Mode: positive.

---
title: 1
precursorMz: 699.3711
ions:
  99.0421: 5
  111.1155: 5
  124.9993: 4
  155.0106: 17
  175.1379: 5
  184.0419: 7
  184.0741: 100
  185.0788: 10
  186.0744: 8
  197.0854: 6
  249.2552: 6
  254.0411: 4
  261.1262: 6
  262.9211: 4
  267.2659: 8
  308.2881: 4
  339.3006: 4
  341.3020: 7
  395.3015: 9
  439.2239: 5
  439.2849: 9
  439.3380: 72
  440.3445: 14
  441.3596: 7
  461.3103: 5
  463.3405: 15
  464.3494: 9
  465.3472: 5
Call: Ranked ion formulas (unconfirmed): C43H50F3N2O3+ (100% of fragment height). The first would be C43H49F3N2O3 as [M+H]+. Under C43H50F3N2O3+: fragments: 339.3006 C20H39N2O2+, 267.2659 C18H35O+, 249.2552 C18H33+, 186.0744 C6H11F3NO2+, 155.0106 C8H2F3+, 111.1155 C8H15+, 99.0421 C3H6F3+. Retention 7.5 min.

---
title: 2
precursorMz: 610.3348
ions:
  85.0268: 4
  98.9860: 3
  111.0769: 3
  114.0589: 4
  123.1121: 4
  124.9987: 3
  155.0023: 4
  159.0554: 6
  184.0332: 4
  184.0728: 100
  195.1177: 4
  239.0292: 4
  423.3087: 3
  425.3275: 25  # C25H45O5+
  426.3281: 11
Call: Tentatively the lipid PS 22:1;O (C28H52NO11P, [M+H]+). Estimated probability 0.78. Retention 7.5 min.

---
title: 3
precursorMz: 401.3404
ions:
  81.0697: 32  # C6H9+
  93.0705: 27  # C7H9+
  95.0854: 83  # C7H11+
  105.0689: 32  # C8H9+
  107.0846: 49  # C8H11+
  109.1015: 38  # C8H13+
  117.0711: 21
  121.1008: 29  # C9H13+
  123.1157: 24  # C9H15+
  131.0835: 28
  133.1021: 26  # C10H13+
  135.1173: 34  # C10H15+
  145.0980: 55
  147.1156: 38  # C11H15+
  149.1338: 31
  157.1003: 46  # C12H13+
  159.1153: 51  # C12H15+
  160.1204: 20
  163.1096: 21
  171.1125: 22
  173.1294: 35
  175.1106: 100  # C12H15O+
  176.1181: 21  # C12H16O+•
  187.1466: 22  # C14H19+
  189.1261: 24  # C13H17O+
  199.1436: 22
  383.3295: 28  # C27H43O+
  401.3407: 52  # precursor
Call: Ion C27H45O2+, likely [M+H]+ of C27H44O2; structure open. Class: Steroids and steroid derivatives. Estimated probability 0.88. Retention 9.3 min.
Structure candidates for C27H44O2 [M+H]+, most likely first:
  7-Oxocholesterol, CC(C)CCCC(C)C1CCC2C3C(=O)C=C4CC(O)CCC4(C)C3CCC12C 22%
  alfacalcidol, C=C1C(=CC=C2CCCC3(C)C2CCC3C(C)CCCC(C)C)CC(O)CC1O 5%
  CC(C)CCCC(C)C1CCC2C3C(=O)C=C4CCCC(O)C4(C)C3CCC12C 4%
  CC(C)CCCC(C)C1CCC2C3C(O)CC4=CCC(=O)CC4(C)C3CCC12C 3%
  CC(C)CCCC(C)C1CCC2C3CC(=O)C4=CC(O)CCC4(C)C3CCC12C (in silico) 3%
  other 63%

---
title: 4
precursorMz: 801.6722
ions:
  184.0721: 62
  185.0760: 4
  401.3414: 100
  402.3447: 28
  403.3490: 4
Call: The ion at 401.3414 would be the monomer if this is a proton-bound dimer. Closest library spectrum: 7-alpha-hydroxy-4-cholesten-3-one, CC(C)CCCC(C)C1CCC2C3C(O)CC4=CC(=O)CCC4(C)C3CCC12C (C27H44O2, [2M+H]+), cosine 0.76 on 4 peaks; too weak to name it. Retention 9.4 min.

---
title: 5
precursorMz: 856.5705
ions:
  91.0492: 2
  99.0467: 2
  119.0932: 2
  129.0697: 2
  139.0632: 3
  146.9895: 5
  184.0742: 100
  185.0725: 8
  207.9961: 4
  268.0061: 5
  270.0128: 2
  281.9783: 3
  283.9944: 15  # C10H7NO7P+
  285.0008: 5
  291.1617: 3
  305.9796: 17
  306.9849: 6
  308.3215: 2
  322.0156: 4
  326.0150: 3
  334.2149: 3
  341.3049: 4
  384.3396: 3
  673.5209: 5
  797.5045: 3
  798.5107: 3
  824.5975: 2
  856.5670: 8  # precursor
Call: [M+H]+ of C46H82NO11P; a weak lead is CCCCCC=CCC=CCC=CCCCCC(=O)OCC(COP(=O)([O-])OCC[N+](C)(C)C)OC(=O)CCCCCCC1C(O)CC(O)C1C=CC(O)CCCCC or something close to it. Estimated probability 0.50. Retention 9.5 min.

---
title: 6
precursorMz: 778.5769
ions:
  86.0963: 5  # C5H12N+
  104.1070: 5  # C5H14NO+
  133.0987: 9
  139.1125: 6  # C9H15O+
  146.9821: 18
  164.0113: 5  # C4H7NO4P+
  164.9678: 5
  175.1052: 5
  184.0732: 100
  185.0737: 13
  186.0551: 6  # C11H8NO2+
  227.1336: 5
  237.0150: 5  # C7H10O7P+
  339.2885: 6  # C21H39O3+
  361.2773: 5
  373.2239: 5
  392.2872: 5
  430.1061: 5
  575.5052: 9
  597.4981: 4
  598.4894: 4
  637.5432: 12
  638.5480: 9
  639.5644: 7
  721.5035: 6
  723.4971: 7
Call: Ion formula probably C45H81NO7P+. Retention 9.5 min.

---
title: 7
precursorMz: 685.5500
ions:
  86.0630: 7
  109.1000: 6  # C8H13+
  135.1188: 10
  137.1325: 13  # C10H17+
  234.2225: 6
  238.2515: 10
  243.2154: 5
  244.2056: 6
  250.2495: 10
  309.2188: 5
  317.2099: 100
  318.2061: 13
  369.3509: 7
  458.1281: 6
  685.5544: 54  # precursor
Call: Ion C45H74NaO3+, likely [M+Na]+ of C45H74O3; structure open. This scan alone may not settle the call. Estimated probability 0.75. Retention 10.2 min.

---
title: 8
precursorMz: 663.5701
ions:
  79.0543: 12  # C6H7+
  107.0847: 10  # C8H11+
  109.1015: 16  # C8H13+
  133.1001: 16  # C10H13+
  135.1171: 23  # C10H15+
  147.1140: 12
  149.1320: 24  # C11H17+
  151.1468: 10  # C11H19+
  161.1324: 35  # C12H17+
  163.1514: 9
  175.1474: 12  # C13H19+
  179.1382: 13
  179.1830: 10
  203.1781: 9  # C15H23+
  205.1933: 11  # C15H25+
  215.1796: 25  # C16H23+
  219.2099: 10  # C16H27+
  233.2227: 10
  243.2123: 13
  245.2279: 13
  257.2224: 9
  259.2430: 10  # C19H31+
  273.2550: 9  # C20H33+
  277.2129: 45
  295.2247: 9  # C18H31O3+
  369.3501: 100  # C27H45+
  370.3539: 33
  371.3637: 13  # C27H47+
Call: Ion C45H75O3+, likely [M+H]+ of C45H74O3; structure open. Estimated probability 0.90. Retention 10.2 min.

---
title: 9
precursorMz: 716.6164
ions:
  123.1100: 4
  135.1144: 10
  147.1184: 9
  149.1334: 8  # C11H17+
  161.1329: 10  # C12H17+
  175.1483: 7  # C13H19+
  189.1656: 7
  203.1774: 8  # C15H23+
  205.1963: 6
  215.1758: 6
  233.2234: 6
  243.2002: 7
  247.2449: 8
  252.2674: 7  # C17H34N+
  257.2247: 9  # C19H29+
  259.2451: 6
  264.2341: 5
  264.2689: 43  # C18H34N+
  265.2737: 5
  282.2727: 8
  285.2496: 4
  369.2656: 4
  369.3504: 100  # C27H45+
  370.3529: 26
  371.3615: 8
  506.4953: 7  # C33H64NO2+
  518.5025: 7
  519.4994: 5
Call: Ion formula probably C45H82NO5+. Estimated probability 0.78. Retention 10.3 min.

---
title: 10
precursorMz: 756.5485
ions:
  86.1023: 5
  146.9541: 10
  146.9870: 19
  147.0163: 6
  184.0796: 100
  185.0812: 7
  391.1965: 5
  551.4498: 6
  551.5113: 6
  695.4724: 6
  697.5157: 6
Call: Ion formula probably C40H80NNaO8P+. Retention 11.5 min.

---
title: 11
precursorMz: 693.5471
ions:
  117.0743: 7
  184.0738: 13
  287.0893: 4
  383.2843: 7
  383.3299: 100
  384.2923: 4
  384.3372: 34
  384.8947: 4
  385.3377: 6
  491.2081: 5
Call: Unassigned. Retention 11.7 min.

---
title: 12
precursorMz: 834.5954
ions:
  146.9845: 11  # C4H4O4P+
  167.0843: 6  # C13H11+
  170.1570: 8
  173.0814: 9  # C8H13O4+
  184.0732: 100
  370.1273: 5
  371.0851: 6
  627.5411: 6
  715.5273: 11
  716.5202: 13
  717.5294: 5
  717.5660: 9
  718.5453: 5
  776.5452: 5
  777.4488: 5
  832.3939: 5
  832.6679: 11
  834.5942: 6  # precursor
Call: Likely the lipid PC 40:6 (C48H84NO8P, [M+H]+). Estimated probability 0.73. Retention 11.8 min.

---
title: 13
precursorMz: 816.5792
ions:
  116.1069: 5  # C6H14NO+
  125.0026: 5
  146.9834: 5  # C4H4O4P+
  152.0825: 5
  184.0732: 100
  185.0762: 7
  186.0754: 5
  251.0725: 5
  331.1799: 4
  734.5320: 4  # C39H77NO9P+
  756.5469: 13  # C42H79NO8P+
  757.5450: 10
  758.5628: 5  # C42H81NO8P+
  760.5675: 4
  814.5010: 5
Call: Tentatively the lipid PC 36:3;O2 (C44H82NO10P, [M+H]+). This scan alone may not settle the call. Estimated probability 0.64. Retention 11.9 min.

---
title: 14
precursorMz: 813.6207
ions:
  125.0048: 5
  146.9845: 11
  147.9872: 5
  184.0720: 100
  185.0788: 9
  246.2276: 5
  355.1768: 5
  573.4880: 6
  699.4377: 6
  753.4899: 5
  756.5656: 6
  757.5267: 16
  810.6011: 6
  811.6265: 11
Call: Likely the lipid PC 38:3 (C46H86NO8P, [M+H]+). What was isolated is the M+1 isotope of that ion. Estimated probability 0.81. Retention 12.3 min.

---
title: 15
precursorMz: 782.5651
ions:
  136.1176: 5
  146.9804: 59  # C2H5NaO4P+
  184.0715: 100
  299.8902: 4
  326.1798: 4
  467.3033: 4
  597.4788: 7
  599.4977: 7
  601.5065: 8
  721.4794: 8
  723.4846: 10
  780.5078: 5
Call: Ion formula probably C42H82NNaO8P+. Estimated probability 0.64. Retention 12.5 min.

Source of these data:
Source: Mus musculus
Instrument: maXis
Study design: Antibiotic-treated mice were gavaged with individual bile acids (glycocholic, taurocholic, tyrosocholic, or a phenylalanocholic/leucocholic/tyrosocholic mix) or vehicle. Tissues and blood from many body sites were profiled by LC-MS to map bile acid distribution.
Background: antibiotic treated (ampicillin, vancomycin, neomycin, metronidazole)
Treatment: gavage of Glycocholic acid
Extract: methanol-water (7:3)
Method: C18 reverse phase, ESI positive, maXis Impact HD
Health: healthy
Material: blood
Project: Antibiotic Mice All Tissue
Tags: Antibiotics, Bile Acids, Mice tissue
